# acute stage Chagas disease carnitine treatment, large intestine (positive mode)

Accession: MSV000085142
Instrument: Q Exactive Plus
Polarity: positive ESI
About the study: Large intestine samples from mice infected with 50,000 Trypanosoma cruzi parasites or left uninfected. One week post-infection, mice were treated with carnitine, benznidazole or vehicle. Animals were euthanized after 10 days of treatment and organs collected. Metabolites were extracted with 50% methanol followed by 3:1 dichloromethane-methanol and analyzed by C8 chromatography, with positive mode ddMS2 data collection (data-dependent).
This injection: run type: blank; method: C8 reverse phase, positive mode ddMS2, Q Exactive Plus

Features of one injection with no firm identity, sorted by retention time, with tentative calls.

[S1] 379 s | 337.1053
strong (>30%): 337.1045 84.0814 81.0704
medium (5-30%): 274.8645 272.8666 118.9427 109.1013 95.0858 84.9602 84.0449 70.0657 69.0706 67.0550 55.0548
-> Fragments with one fitting formula: 109.1013 C8H13+, 95.0858 C7H11+, 84.0814 C5H10N+, 84.0449 C4H6NO+, 81.0704 C6H9+, 70.0657 C4H8N+, 55.0548 C4H7+. Often a marker: 84.0814 (lysine or pipecolate immonium), 84.0449 (glutamate or glutamine fragment), 70.0657 (proline immonium); isomers are possible.

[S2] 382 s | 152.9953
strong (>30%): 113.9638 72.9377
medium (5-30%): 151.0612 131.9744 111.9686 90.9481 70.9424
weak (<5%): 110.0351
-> Reads as inorganic or metal-containing ion. Estimated probability 0.80.

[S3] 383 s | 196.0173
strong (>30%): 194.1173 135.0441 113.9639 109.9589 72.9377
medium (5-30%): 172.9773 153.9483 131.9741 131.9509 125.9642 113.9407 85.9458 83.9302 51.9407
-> Reads as inorganic or metal-containing ion. Estimated probability 0.80.

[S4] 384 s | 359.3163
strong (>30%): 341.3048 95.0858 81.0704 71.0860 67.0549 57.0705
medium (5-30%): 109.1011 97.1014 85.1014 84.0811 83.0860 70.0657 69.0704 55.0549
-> Fragments with one fitting formula: 109.1011 C8H13+, 97.1014 C7H13+, 95.0858 C7H11+, 85.1014 C6H13+, 84.0811 C5H10N+, 83.0860 C6H11+, 81.0704 C6H9+, 71.0860 C5H11+, 70.0657 C4H8N+, 69.0704 C5H9+. Often a marker: 84.0811 (lysine or pipecolate immonium); isomers are possible.

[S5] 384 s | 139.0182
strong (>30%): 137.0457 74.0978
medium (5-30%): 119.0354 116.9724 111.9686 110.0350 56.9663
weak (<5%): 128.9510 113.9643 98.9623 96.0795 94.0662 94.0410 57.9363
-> Reads as inorganic or metal-containing ion. This scan alone may not settle the call. Estimated probability 0.78.

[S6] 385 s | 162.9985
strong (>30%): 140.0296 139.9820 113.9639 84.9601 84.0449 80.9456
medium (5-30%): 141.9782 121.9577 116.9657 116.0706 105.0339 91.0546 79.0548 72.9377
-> Reads as inorganic or metal-containing ion. This scan alone may not settle the call. Estimated probability 0.78.

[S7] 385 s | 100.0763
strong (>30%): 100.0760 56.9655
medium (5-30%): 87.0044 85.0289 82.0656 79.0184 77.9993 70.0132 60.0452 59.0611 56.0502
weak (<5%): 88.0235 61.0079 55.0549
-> Losses from the precursor: H2O to 82.0656, CH3NO to 55.0549. Fragments with one fitting formula: 82.0656 C5H8N+.

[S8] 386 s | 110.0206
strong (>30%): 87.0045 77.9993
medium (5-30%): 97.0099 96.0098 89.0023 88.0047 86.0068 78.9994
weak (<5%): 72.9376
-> Probably not a sample metabolite as such: magnesium adduct ion, MgC2H4N3O+. This scan alone may not settle the call. Estimated probability 0.89.
